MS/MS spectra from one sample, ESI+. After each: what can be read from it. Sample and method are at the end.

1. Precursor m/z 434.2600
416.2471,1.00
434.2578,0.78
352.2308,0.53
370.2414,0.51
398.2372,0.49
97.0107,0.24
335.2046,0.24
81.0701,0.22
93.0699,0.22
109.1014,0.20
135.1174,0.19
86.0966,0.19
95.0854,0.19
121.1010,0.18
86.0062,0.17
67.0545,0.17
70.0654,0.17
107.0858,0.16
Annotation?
Low-mass fragments fit 135.1174 C10H15+, 121.1010 C9H13+, 109.1014 C8H13+, 107.0858 C8H11+, 95.0854 C7H11+, 93.0699 C7H9+, 86.0966 C5H12N+, 81.0701 C6H9+, 70.0654 C4H8N+, 67.0545 C5H7+. Often a marker: 86.0966 (leucine or isoleucine immonium), 70.0654 (proline immonium); isomers are possible. Formula: undetermined. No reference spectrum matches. Retention time: 3.8 min.

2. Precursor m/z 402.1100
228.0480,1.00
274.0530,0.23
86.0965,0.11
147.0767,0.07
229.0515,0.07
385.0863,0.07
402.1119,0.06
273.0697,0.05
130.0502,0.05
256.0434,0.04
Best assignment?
Low-mass fragments fit 147.0767 C5H11N2O3+, 86.0965 C5H12N+. Tentative formulas, best first: C17H21N3NaO5S+ (89% of fragment height). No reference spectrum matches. Retention time: 3.8 min.

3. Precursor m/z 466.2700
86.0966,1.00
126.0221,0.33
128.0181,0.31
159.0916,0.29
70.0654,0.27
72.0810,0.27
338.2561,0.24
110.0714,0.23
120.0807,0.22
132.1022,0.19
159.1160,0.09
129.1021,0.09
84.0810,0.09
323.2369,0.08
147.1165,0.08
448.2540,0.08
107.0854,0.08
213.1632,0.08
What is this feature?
Low-mass fragments fit 159.0916 C10H11N2+, 147.1165 C11H15+, 132.1022 C6H14NO2+, 120.0807 C8H10N+, 110.0714 C5H8N3+, 107.0854 C8H11+, 86.0966 C5H12N+, 84.0810 C5H10N+, 72.0810 C4H10N+, 70.0654 C4H8N+. Often a marker: 159.0916 (tryptophan immonium), 120.0807 (phenylalanine immonium), 110.0714 (histidine immonium); isomers are possible. Formula: undetermined. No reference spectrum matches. Retention time: 3.9 min.

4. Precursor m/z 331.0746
228.0482,1.00 (C13H10NOS+ (C3H5NO3 lost))
274.0533,0.22 (C14H12NO3S+ (C2H3NO lost))
229.0511,0.07
175.0749,0.05 (C11H11O2+ (C5H4N2O2S lost))
What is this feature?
Ion formula probably C16H15N2O4S+. Class: Carboxylic acids and derivatives. (p = 0.70). Retention time: 4.3 min.
Candidates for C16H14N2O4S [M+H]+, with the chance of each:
  CC(C(=O)NCC(=O)O)c1ccc2oc(-c3cccs3)nc2c1 (in silico) 12%
  other 88%

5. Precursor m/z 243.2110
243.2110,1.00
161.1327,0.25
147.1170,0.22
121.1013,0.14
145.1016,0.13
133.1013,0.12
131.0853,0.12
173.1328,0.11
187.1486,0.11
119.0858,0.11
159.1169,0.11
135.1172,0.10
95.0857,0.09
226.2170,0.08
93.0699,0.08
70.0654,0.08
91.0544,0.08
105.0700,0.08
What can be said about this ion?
Precursor loses C4H8 to 187.1486. Low-mass fragments fit 173.1328 C13H17+, 161.1327 C12H17+, 159.1169 C12H15+, 147.1170 C11H15+, 145.1016 C11H13+, 135.1172 C10H15+, 133.1013 C10H13+, 131.0853 C10H11+, 121.1013 C9H13+, 119.0858 C9H11+, 105.0700 C8H9+, 95.0857 C7H11+, 93.0699 C7H9+, 91.0544 C7H7+. Often a marker: 91.0544 (benzyl or tropylium); isomers are possible. Formula: undetermined. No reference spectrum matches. Retention time: 4.3 min.

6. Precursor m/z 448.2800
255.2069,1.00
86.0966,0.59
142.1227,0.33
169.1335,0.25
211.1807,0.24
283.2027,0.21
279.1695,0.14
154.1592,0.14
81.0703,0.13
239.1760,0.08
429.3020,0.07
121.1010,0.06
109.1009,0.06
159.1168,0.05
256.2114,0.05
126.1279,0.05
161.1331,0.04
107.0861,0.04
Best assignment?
Low-mass fragments fit 169.1335 C9H17N2O+, 159.1168 C12H15+, 154.1592 C10H20N+, 142.1227 C8H16NO+, 126.1279 C8H16N+, 121.1010 C9H13+, 109.1009 C8H13+, 86.0966 C5H12N+, 81.0703 C6H9+. Often a marker: 86.0966 (leucine or isoleucine immonium); isomers are possible. Tentative formulas, best first: C24H38N3O5+ (91% of fragment height). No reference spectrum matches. Retention time: 4.3 min.

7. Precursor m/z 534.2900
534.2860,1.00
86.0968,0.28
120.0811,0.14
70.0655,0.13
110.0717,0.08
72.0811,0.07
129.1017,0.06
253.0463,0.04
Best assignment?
Low-mass fragments fit 120.0811 C8H10N+, 110.0717 C5H8N3+, 86.0968 C5H12N+, 72.0811 C4H10N+, 70.0655 C4H8N+. Often a marker: 120.0811 (phenylalanine immonium), 110.0717 (histidine immonium), 86.0968 (leucine or isoleucine immonium); isomers are possible. Formula: undetermined. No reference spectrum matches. Retention time: 4.5 min.

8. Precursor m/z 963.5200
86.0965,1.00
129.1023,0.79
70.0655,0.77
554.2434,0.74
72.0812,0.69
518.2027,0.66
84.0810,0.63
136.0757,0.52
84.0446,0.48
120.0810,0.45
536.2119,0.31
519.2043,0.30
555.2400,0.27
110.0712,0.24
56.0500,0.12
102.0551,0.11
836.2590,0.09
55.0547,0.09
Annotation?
Low-mass fragments fit 136.0757 C8H10NO+, 120.0810 C8H10N+, 110.0712 C5H8N3+, 102.0551 C4H8NO2+, 86.0965 C5H12N+, 84.0810 C5H10N+, 84.0446 C4H6NO+, 72.0812 C4H10N+, 70.0655 C4H8N+, 56.0500 C3H6N+, 55.0547 C4H7+. Often a marker: 136.0757 (tyrosine immonium), 120.0810 (phenylalanine immonium), 110.0712 (histidine immonium); isomers are possible. Formula: undetermined. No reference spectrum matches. Retention time: 4.7 min.

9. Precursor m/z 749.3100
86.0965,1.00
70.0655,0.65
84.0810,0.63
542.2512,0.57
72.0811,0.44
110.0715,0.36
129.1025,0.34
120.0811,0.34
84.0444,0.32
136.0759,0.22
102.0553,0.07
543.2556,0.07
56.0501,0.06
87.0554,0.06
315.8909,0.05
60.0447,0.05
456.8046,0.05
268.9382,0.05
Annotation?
Low-mass fragments fit 136.0759 C8H10NO+, 120.0811 C8H10N+, 110.0715 C5H8N3+, 102.0553 C4H8NO2+, 87.0554 C3H7N2O+, 86.0965 C5H12N+, 84.0810 C5H10N+, 84.0444 C4H6NO+, 72.0811 C4H10N+, 70.0655 C4H8N+, 60.0447 C2H6NO+, 56.0501 C3H6N+. Often a marker: 136.0759 (tyrosine immonium), 120.0811 (phenylalanine immonium), 110.0715 (histidine immonium); isomers are possible. Tentative formulas, best first: C31H49N4O17+ (90% of fragment height). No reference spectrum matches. Retention time: 4.7 min.

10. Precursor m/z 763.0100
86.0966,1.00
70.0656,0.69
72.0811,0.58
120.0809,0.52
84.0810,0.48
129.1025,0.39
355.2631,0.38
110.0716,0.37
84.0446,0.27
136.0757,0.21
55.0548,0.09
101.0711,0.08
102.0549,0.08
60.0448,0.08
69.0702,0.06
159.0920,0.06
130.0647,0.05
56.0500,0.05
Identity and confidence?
Low-mass fragments fit 159.0920 C10H11N2+, 136.0757 C8H10NO+, 130.0647 C9H8N+, 120.0809 C8H10N+, 110.0716 C5H8N3+, 102.0549 C4H8NO2+, 101.0711 C4H9N2O+, 86.0966 C5H12N+, 84.0810 C5H10N+, 84.0446 C4H6NO+, 72.0811 C4H10N+, 70.0656 C4H8N+, 69.0702 C5H9+, 60.0448 C2H6NO+, 56.0500 C3H6N+, 55.0548 C4H7+. Often a marker: 136.0757 (tyrosine immonium), 120.0809 (phenylalanine immonium), 110.0716 (histidine immonium); isomers are possible. Formula: undetermined. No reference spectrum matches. Retention time: 4.8 min.

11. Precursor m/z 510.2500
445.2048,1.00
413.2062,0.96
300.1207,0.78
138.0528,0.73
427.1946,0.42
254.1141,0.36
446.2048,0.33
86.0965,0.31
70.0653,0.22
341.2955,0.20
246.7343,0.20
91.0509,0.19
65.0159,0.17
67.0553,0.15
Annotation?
Low-mass fragments fit 86.0965 C5H12N+, 70.0653 C4H8N+. Often a marker: 86.0965 (leucine or isoleucine immonium), 70.0653 (proline immonium); isomers are possible. Formula: undetermined. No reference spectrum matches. Retention time: 5.1 min.

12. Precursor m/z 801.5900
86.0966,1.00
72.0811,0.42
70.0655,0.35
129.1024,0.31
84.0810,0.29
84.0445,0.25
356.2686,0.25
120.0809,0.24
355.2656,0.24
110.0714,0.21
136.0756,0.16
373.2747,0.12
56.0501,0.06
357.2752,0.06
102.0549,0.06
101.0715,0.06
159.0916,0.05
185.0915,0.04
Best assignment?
Low-mass fragments fit 159.0916 C10H11N2+, 136.0756 C8H10NO+, 120.0809 C8H10N+, 110.0714 C5H8N3+, 102.0549 C4H8NO2+, 101.0715 C4H9N2O+, 86.0966 C5H12N+, 84.0810 C5H10N+, 84.0445 C4H6NO+, 72.0811 C4H10N+, 70.0655 C4H8N+, 56.0501 C3H6N+. Often a marker: 136.0756 (tyrosine immonium), 120.0809 (phenylalanine immonium), 110.0714 (histidine immonium); isomers are possible. Formula: undetermined. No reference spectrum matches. Retention time: 5.1 min.

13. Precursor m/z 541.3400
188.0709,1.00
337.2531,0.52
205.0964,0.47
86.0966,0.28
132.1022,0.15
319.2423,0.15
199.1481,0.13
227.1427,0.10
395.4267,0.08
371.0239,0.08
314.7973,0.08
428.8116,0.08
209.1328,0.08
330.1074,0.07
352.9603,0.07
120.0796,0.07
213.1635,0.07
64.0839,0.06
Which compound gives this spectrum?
Low-mass fragments fit 132.1022 C6H14NO2+, 86.0966 C5H12N+. Often a marker: 86.0966 (leucine or isoleucine immonium); isomers are possible. Formula: undetermined. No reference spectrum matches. Retention time: 5.2 min.

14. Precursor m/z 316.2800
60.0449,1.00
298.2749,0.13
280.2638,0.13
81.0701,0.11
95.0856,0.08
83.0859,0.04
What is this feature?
Low-mass fragments fit 95.0856 C7H11+, 81.0701 C6H9+, 60.0449 C2H6NO+. Formula: undetermined. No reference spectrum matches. Retention time: 5.3 min.

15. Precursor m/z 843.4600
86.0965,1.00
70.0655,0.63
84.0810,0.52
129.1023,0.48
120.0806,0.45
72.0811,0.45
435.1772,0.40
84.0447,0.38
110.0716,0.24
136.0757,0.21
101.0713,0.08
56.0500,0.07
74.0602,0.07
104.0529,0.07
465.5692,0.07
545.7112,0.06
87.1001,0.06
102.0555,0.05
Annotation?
Low-mass fragments fit 136.0757 C8H10NO+, 120.0806 C8H10N+, 110.0716 C5H8N3+, 102.0555 C4H8NO2+, 101.0713 C4H9N2O+, 86.0965 C5H12N+, 84.0810 C5H10N+, 84.0447 C4H6NO+, 74.0602 C3H8NO+, 72.0811 C4H10N+, 70.0655 C4H8N+, 56.0500 C3H6N+. Often a marker: 136.0757 (tyrosine immonium), 120.0806 (phenylalanine immonium), 110.0716 (histidine immonium); isomers are possible. Formula: undetermined. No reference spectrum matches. Retention time: 5.3 min.

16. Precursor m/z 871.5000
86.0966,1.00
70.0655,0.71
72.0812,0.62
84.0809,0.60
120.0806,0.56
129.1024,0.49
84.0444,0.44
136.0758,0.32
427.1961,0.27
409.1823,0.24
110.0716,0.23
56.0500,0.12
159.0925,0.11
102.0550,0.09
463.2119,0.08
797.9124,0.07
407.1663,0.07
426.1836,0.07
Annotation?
Low-mass fragments fit 136.0758 C8H10NO+, 120.0806 C8H10N+, 110.0716 C5H8N3+, 102.0550 C4H8NO2+, 86.0966 C5H12N+, 84.0809 C5H10N+, 84.0444 C4H6NO+, 72.0812 C4H10N+, 70.0655 C4H8N+, 56.0500 C3H6N+. Often a marker: 136.0758 (tyrosine immonium), 120.0806 (phenylalanine immonium), 110.0716 (histidine immonium); isomers are possible. Formula: undetermined. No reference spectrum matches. Retention time: 5.4 min.

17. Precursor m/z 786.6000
357.2795,1.00 (C24H37O2+)
358.2826,0.41
86.0966,0.37 (C5H12N+)
84.0811,0.23 (C5H10N+)
72.0811,0.21 (C4H10N+)
70.0655,0.17 (C4H8N+)
120.0808,0.15 (C8H10N+)
339.2683,0.12 (C24H35O+)
129.1022,0.11
121.1013,0.10 (C9H13+)
136.0760,0.07 (C8H10NO+)
84.0446,0.06 (C4H6NO+)
95.0858,0.05 (C7H11+)
175.1482,0.05 (C13H19+)
109.1014,0.05 (C8H13+)
110.0712,0.05
215.1799,0.05 (C16H23+)
161.1329,0.05 (C12H17+)
What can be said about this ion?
Ion formula probably C44H85NO8P+. (p = 0.62). Retention time: 5.6 min.

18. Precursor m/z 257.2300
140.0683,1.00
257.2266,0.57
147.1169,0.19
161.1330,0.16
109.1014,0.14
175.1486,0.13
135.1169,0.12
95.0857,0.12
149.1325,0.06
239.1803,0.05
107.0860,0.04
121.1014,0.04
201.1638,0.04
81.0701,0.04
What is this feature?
Formula: undetermined. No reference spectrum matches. Retention time: 5.6 min.

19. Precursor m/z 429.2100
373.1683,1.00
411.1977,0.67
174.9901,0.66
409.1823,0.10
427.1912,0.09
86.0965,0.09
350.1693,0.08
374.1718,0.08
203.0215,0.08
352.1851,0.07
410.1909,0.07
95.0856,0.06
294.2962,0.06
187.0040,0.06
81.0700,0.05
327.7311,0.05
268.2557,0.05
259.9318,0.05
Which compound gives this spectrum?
Low-mass fragments fit 95.0856 C7H11+, 86.0965 C5H12N+, 81.0700 C6H9+. Formula: undetermined. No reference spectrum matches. Retention time: 5.7 min.

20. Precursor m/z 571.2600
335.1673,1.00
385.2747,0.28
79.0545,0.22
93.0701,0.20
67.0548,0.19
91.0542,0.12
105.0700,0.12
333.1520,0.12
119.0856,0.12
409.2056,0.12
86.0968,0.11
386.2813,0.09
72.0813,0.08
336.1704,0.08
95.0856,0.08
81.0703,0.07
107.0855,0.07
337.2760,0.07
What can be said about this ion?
Low-mass fragments fit 119.0856 C9H11+, 107.0855 C8H11+, 105.0700 C8H9+, 95.0856 C7H11+, 93.0701 C7H9+, 91.0542 C7H7+, 86.0968 C5H12N+, 81.0703 C6H9+, 79.0545 C6H7+, 72.0813 C4H10N+, 67.0548 C5H7+. Formula: undetermined. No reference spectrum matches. Retention time: 5.8 min.

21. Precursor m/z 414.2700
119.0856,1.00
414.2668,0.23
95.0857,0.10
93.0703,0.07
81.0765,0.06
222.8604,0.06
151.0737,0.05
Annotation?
Low-mass fragments fit 119.0856 C9H11+, 95.0857 C7H11+, 93.0703 C7H9+. Tentative formulas, best first: C18H40NO9+ (69% of fragment height). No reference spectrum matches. Retention time: 6.1 min.

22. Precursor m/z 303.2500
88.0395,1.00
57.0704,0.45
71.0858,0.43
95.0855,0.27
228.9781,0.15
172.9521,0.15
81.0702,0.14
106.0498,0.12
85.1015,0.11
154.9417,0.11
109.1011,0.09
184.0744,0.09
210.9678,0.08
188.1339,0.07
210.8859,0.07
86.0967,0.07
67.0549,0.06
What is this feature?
Low-mass fragments fit 95.0855 C7H11+, 88.0395 C3H6NO2+, 86.0967 C5H12N+, 85.1015 C6H13+, 81.0702 C6H9+, 71.0858 C5H11+, 67.0549 C5H7+, 57.0704 C4H9+. Formula: undetermined. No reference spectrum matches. Retention time: 6.8 min.

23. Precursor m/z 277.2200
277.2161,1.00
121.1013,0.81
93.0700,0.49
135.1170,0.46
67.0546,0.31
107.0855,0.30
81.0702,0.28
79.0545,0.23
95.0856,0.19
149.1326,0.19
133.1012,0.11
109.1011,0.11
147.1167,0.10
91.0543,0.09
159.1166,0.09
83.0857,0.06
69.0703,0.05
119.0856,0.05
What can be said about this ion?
Low-mass fragments fit 69.0703 C5H9+, 67.0546 C5H7+. Formula: undetermined. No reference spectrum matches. Retention time: 7.0 min.

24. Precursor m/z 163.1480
113.9638,1.00
163.1484,0.76 (C12H19+ (precursor))
131.9743,0.60
121.1013,0.55 (C9H13+ (C3H6 lost))
107.0857,0.48 (C8H11+ (C4H8 lost))
93.0700,0.44 (C7H9+ (C5H10 lost))
81.0701,0.35 (C6H9+ (C6H10 lost))
72.9375,0.34
95.0856,0.30 (C7H11+ (C5H8 lost))
140.9846,0.30
79.0545,0.23 (C6H7+ (C6H12 lost))
90.9478,0.18
67.0547,0.11 (C5H7+ (C7H12 lost))
112.9667,0.07
69.0703,0.06 (C5H9+ (C7H10 lost))
83.0857,0.06 (C6H11+ (C6H8 lost))
105.0336,0.06
135.1166,0.05 (C10H15+ (C2H4 lost))
Annotation?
Ion formula C12H19+; adduct and structure open. (p = 0.99). Retention time: 7.3 min.

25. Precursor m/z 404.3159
120.0809,1.00 (C8H10N+)
166.0865,0.78 (C9H12NO2+)
331.1736,0.17
Identity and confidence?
[M+H]+ of C25H41NO3; probably Phe-C16:0, CCCCCCCCCCCCCCCC(=O)NC(Cc1ccccc1)C(=O)O or a near isomer. (p = 0.83). Retention time: 8.0 min.
Candidates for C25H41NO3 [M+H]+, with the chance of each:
  Phe-C16:0, CCCCCCCCCCCCCCCC(=O)NC(Cc1ccccc1)C(=O)O 83%
  other 17%

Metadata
Organism or sample type: Mus musculus
Acquired on: Q Exactive
Sample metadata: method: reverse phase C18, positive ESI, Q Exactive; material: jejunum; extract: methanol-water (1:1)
Dataset: ABX 3D Mouse Plates 1-16
